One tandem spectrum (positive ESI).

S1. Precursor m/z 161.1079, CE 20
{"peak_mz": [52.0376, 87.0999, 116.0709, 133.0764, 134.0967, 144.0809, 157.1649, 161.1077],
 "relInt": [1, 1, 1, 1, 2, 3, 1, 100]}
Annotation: Assigned ions: 144.0809 C10H10N+, 134.0967 C9H12N+, 133.0764 C8H9N2+. C10H13N2+; most likely C10H12N2 as [M+H]+. No structure assigned.
Possible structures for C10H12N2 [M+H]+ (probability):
  7% 1,2,3,4,4a,5-hexahydroquinoline-2-carbonitrile, N#CC1CCC2CC=CC=C2N1
  4% 3,7,8,9-tetrahydro-2H-pyrrolo[1,2-a]azepine-2-carbonitrile, N#CC1C=C2CCCC=CN2C1
  3% 5-methyl-4-phenyl-4,5-dihydro-1H-imidazole, CC1NC=NC1c1ccccc1
  86% not listed

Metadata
Organism: Bacteroides uniformis
Mass spectrometer: Thermo Orbitrap Exploris 480
Study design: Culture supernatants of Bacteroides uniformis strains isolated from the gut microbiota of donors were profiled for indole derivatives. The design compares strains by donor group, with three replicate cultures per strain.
This injection: material: culture supernatant; medium: tryptic soy broth; strain: strain H1; chromatography: Reversed phase; CORTECS UPLC T3 (50 x 2.1mm, 1.6um); condition: MECFS
Project: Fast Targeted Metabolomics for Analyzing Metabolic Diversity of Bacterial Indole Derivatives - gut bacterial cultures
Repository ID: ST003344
